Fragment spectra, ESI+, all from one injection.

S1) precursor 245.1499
Abundant (> 33 %): 114.0915 [C6H12NO+] 215.0887 | Less abundant (8–33 %): 86.0969 [C5H12N+] 96.0811 [C6H10N+] 100.0760 [C5H10NO+] 132.1019 [C6H14NO2+] 210.1122 [C11H16NO3+] 227.1389 [C11H19N2O3+] 228.1228 [C11H18NO4+] 245.1498 [C11H21N2O4+ precursor] | Low abundance (≤ 8 %): 81.0704 87.0446 [C4H7O2+] 88.0398 [C3H6NO2+] 95.0496 97.0650 [C6H9O+] 99.0443 [C5H7O2+] 109.0648 114.0554 [C5H8NO2+] 115.0392 [C5H7O3+] 115.0949 116.0709 [C5H10NO2+] 131.1178 [C6H15N2O+] 156.1015 166.0859 182.1175 [C10H16NO2+] 184.0958 201.1231 [C9H17N2O3+] 229.1253
C11H21N2O4+; most likely C11H20N2O4 as [M+H]+. No structure assigned. Eluted at 0.8 min.

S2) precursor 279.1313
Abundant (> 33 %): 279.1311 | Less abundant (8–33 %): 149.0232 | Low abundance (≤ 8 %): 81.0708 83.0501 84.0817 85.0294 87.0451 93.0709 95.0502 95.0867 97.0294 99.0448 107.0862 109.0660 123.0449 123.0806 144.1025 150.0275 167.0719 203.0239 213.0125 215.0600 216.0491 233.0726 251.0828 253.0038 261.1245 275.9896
By mass alone: 144.1025 C7H14NO2+, 123.0806 C8H11O+, 107.0862 C8H11+, 99.0448 C5H7O2+. Eluted at 0.9 min.

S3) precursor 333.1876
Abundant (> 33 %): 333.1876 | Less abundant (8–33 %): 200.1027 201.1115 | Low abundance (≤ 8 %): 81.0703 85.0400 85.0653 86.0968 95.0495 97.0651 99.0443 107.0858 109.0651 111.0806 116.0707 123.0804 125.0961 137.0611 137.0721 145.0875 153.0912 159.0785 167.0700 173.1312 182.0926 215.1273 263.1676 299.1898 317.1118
By mass alone: 125.0961 C8H13O+, 123.0804 C8H11O+, 116.0707 C5H10NO2+, 111.0806 C7H11O+, 109.0651 C7H9O+, 107.0858 C8H11+, 99.0443 C5H7O2+, 97.0651 C6H9O+, 95.0495 C6H7O+, 86.0968 C5H12N+, 85.0653 C5H9O+, 85.0400 C3H5N2O+, 81.0703 C6H9+. Eluted at 2.2 min.

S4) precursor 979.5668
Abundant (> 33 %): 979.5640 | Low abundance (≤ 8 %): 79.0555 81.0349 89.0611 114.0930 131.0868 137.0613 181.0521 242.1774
Ion formula probably C43H88NaO22+. This ion alone may not settle the call. Eluted at 3.1 min.

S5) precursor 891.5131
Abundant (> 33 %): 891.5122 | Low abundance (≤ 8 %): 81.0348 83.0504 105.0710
Ion formula probably C39H80NaO20+. This ion alone may not settle the call. Eluted at 3.1 min.

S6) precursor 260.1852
Abundant (> 33 %): 125.0961 [C8H13O+] 143.1066 [C8H15O2+] 189.1120 [C9H17O4+] 207.1014 225.1481 [C13H21O3+] 243.1226 260.1854 [C13H26NO4+ precursor] | Less abundant (8–33 %): 97.1015 [C7H13+] 99.0444 [C5H7O2+] 107.0858 [C8H11+] 114.0915 123.0806 [C8H11O+] 144.1100 161.0959 [C11H13O+] 165.0908 [C10H13O2+] 171.1016 [C9H15O3+] 179.1063 [C11H15O2+] 183.1014 [C10H15O3+] 207.1374 [C13H19O2+] 208.1048 225.1130 226.1516 243.1593 [C13H23O4+] | Low abundance (≤ 8 %): 101.0601 [C5H9O2+] 135.0803 [C9H11O+] 147.0800 [C10H11O+] 149.0958 [C10H13O+] 189.0915
C13H26NO4+; most likely C13H22O4 as [M+NH4]+. No structure assigned. Eluted at 2.5 min.

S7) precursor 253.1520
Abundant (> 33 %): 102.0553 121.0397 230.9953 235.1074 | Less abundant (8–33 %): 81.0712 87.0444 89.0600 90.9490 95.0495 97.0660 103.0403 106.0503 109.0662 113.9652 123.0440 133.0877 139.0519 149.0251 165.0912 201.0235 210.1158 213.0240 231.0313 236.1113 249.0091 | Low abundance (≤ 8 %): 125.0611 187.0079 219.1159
By mass alone: 106.0503 C3H8NO3+, 102.0553 C4H8NO2+, 89.0600 C4H9O2+, 87.0444 C4H7O2+. Eluted at 0.7 min.

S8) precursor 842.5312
Abundant (> 33 %): 89.0602 [C4H9O2+] 103.0757 [C5H11O2+] 133.0859 147.1015 [C7H15O3+] | Less abundant (8–33 %): 87.0445 [C4H7O2+] 117.0912 [C6H13O2+] 177.1119 [C8H17O4+] | Low abundance (≤ 8 %): 79.0549 81.0342 90.0634 95.0496 104.0790 105.0703 107.0707 113.0601 115.0757 131.0702 [C6H11O3+] 134.0892 148.1046 161.1170 175.0966 [C8H15O4+] 178.1156 191.1271 221.1380 283.1748 447.3476 825.4953 842.5345 [C37H80NO19+ precursor]
C37H80NO19+; most likely C37H76O19 as [M+NH4]+. No structure assigned. Eluted at 3.0 min.
Ranked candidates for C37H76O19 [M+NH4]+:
COCCOCCOCCOCCOCCOCCOCCOCCOCCOCCOCCOCCOCCOCCOCCOCCOCCOCCO: 49%
other: 51%

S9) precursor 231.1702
Abundant (> 33 %): 114.0915 [C6H12NO+] 188.1179 | Less abundant (8–33 %): 85.0289 [C4H5O2+] 86.0969 [C5H12N+] 94.0655 [C6H8N+] 95.0607 [C5H7N2+] 131.1178 [C6H15N2O+] 213.1594 [C11H21N2O2+] 214.1436 [C11H20NO3+] 231.1700 [C11H23N2O3+ precursor] | Low abundance (≤ 8 %): 81.0454 [C4H5N2+] 81.0712 83.0505 95.0507 97.0651 [C6H9O+] 99.0456 101.0611 109.0662 111.0820 115.0962 123.0820 132.0293 173.0826 186.1485 [C10H20NO2+] 189.1218 214.1653 215.0588 215.0924
C11H23N2O3+; most likely C11H22N2O3 as [M+H]+. No structure assigned. Eluted at 0.7 min.

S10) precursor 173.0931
Abundant (> 33 %): 112.0759 [C6H10NO+] 114.0916 [C6H12NO+] 128.1070 | Less abundant (8–33 %): 81.0704 [C6H9+] 84.0813 [C5H10N+] 95.0496 [C6H7O+] 97.0652 [C6H9O+] 99.0444 [C5H7O2+] 100.1124 101.0600 [C5H9O2+] 109.0650 111.0807 113.0600 [C6H9O2+] 113.0790 115.0756 [C6H11O2+] 127.0764 128.1434 130.0864 [C6H12NO2+] 139.0753 147.0327 149.9404 157.0858 | Low abundance (≤ 8 %): 83.0496 [C5H7O+] 99.0809 [C6H11O+] 126.0439 129.0547 [C6H9O3+] 151.9375 154.0859
C7H13N2O3+; most likely C7H12N2O3 as [M+H]+. No structure assigned. Eluted at 0.5 min.

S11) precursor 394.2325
Abundant (> 33 %): 394.2316 [C18H33N3NaO5+ precursor] | Less abundant (8–33 %): 278.1606 | Low abundance (≤ 8 %): 85.0295 85.0658 [C5H9O+] 86.0977 87.0455 95.0506 99.0451 [C5H7O2+] 105.0714 107.0867 109.0660 111.0819 123.0451 [C7H7O2+] 123.0816 125.0611 125.0972 139.0515 149.0244 [C8H5O3+] 151.0404 151.0766 175.0774 198.1490 [C11H20NO2+] 209.0811 [C11H13O4+] 234.0251 264.1374 266.1845 [C12H25N3NaO2+] 279.1676 [C13H24N2NaO3+] 377.1671
Ion formula probably C18H33N3NaO5+. This scan alone may not settle the call. Eluted at 2.1 min.

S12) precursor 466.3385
Abundant (> 33 %): 114.0915 [C6H12NO+] | Less abundant (8–33 %): 227.1751 [C12H23N2O2+] | Low abundance (≤ 8 %): 89.0601 96.0812 113.1075 115.0755 115.0948 131.1178 [C6H15N2O+] 167.0702 209.1679 222.1598 223.1437 226.1912 [C12H24N3O+] 228.1622 228.1807 244.2016 [C12H26N3O2+] 245.2053 335.2451 336.2357 339.2765 340.2582 341.2491 347.1502 448.3266 449.3243
Ion formula probably C24H44N5O4+. This ion alone may not settle the call. Eluted at 2.5 min.

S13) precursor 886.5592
Abundant (> 33 %): 89.0602 [C4H9O2+] 103.0757 [C5H11O2+] 133.0859 | Less abundant (8–33 %): 87.0445 [C4H7O2+] 117.0911 [C6H13O2+] 147.1014 [C7H15O3+] 177.1122 [C8H17O4+] | Low abundance (≤ 8 %): 79.0553 81.0347 83.0501 90.0645 91.0554 93.0707 95.0505 104.0800 107.0715 113.0608 131.0703 [C6H11O3+] 131.0869 134.0892 137.0605 148.1062 151.0409 161.1181 175.0985 221.1413 447.3542 886.5715
C39H84NO20+; most likely C39H80O20 as [M+NH4]+. No structure assigned. Eluted at 3.1 min.
Ranked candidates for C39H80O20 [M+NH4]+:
COCCOCCOCCOCCOCCOCCOCCOCCOCCOCCOCCOCCOCCOCCOCCOCCOCCOCCOCCO: 49%
other: 51%

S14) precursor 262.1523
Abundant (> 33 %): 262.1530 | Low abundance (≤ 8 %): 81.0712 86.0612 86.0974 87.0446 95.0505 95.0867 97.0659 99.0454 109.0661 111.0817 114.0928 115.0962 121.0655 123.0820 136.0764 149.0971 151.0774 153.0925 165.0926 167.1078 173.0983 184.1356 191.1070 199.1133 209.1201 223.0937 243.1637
By mass alone: 136.0764 C8H10NO+, 121.0655 C8H9O+, 87.0446 C4H7O2+. Commonly read as 136.0764 (tyrosine immonium), though other structures fit. Eluted at 1.5 min.

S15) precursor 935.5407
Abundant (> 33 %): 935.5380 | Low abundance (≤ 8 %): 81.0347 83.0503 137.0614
Ion formula probably C41H84NaO21+. This ion alone may not settle the call. Eluted at 3.1 min.

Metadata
Listed for the study as a whole: Homo sapiens, environmental samples
Mass spectrometer: Orbitrap (Q-Exactive)
Study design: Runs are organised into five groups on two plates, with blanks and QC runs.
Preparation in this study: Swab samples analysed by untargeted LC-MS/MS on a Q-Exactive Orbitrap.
Run details: material: swab
